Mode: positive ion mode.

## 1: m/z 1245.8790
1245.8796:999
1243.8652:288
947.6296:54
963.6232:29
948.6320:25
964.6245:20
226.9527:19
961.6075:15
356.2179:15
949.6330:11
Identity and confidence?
Ion formula probably C65H117N10O13+. tR 1391 s.

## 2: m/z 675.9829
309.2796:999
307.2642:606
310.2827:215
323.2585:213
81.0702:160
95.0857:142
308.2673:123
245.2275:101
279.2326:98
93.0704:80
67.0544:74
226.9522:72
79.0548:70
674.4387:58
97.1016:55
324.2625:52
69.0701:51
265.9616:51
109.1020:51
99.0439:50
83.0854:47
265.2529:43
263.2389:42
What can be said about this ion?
Small ions: 109.1020 C8H13+, 97.1016 C7H13+, 95.0857 C7H11+, 93.0704 C7H9+, 81.0702 C6H9+, 79.0548 C6H7+, 69.0701 C5H9+, 67.0544 C5H7+. tR 1397 s.

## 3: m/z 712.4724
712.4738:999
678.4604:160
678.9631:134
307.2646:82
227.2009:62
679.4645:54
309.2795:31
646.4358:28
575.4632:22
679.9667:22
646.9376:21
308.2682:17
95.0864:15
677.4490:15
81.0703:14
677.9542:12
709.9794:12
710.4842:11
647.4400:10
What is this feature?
Small ions: 95.0864 C7H11+, 81.0703 C6H9+. tR 1436 s.

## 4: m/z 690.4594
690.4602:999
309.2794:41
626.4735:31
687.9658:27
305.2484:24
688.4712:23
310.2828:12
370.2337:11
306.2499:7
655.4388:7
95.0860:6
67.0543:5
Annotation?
Small ions: 95.0860 C7H11+, 67.0543 C5H7+. tR 1438 s.

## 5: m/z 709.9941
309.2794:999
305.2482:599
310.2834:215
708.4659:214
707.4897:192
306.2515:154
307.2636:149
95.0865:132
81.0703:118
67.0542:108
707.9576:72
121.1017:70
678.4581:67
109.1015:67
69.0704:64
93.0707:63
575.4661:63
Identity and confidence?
Small ions: 121.1017 C9H13+, 109.1015 C8H13+, 95.0865 C7H11+, 93.0707 C7H9+, 81.0703 C6H9+, 69.0704 C5H9+, 67.0542 C5H7+. tR 1445 s.

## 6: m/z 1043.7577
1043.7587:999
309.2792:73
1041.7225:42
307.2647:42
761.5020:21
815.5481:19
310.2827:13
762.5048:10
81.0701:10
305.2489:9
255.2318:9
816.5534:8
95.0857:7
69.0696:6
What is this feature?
Small ions: 95.0857 C7H11+, 81.0701 C6H9+, 69.0696 C5H9+. tR 1452 s.

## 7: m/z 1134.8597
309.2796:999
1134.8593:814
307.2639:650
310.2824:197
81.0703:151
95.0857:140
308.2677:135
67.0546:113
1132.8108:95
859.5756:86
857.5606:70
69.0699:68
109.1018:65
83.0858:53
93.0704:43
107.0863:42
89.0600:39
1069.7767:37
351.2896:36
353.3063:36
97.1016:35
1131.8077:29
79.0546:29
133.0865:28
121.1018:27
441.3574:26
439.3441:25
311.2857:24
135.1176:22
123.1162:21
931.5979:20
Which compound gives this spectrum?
Small ions: 109.1018 C8H13+, 95.0857 C7H11+, 83.0858 C6H11+, 81.0703 C6H9+, 69.0699 C5H9+, 67.0546 C5H7+. tR 1461 s.

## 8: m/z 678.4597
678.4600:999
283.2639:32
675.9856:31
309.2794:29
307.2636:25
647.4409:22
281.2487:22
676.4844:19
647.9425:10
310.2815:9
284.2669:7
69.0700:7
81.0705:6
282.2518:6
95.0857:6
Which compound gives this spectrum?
Small ions: 95.0857 C7H11+, 81.0705 C6H9+, 69.0700 C5H9+. tR 1484 s.

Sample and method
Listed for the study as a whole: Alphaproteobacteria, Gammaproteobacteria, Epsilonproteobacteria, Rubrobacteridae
Instrument: maXis
This injection: material: bacterial cells; extract: acetone extract of biomass; method: C18 reversed phase, positive ESI, maXis QToF
Study: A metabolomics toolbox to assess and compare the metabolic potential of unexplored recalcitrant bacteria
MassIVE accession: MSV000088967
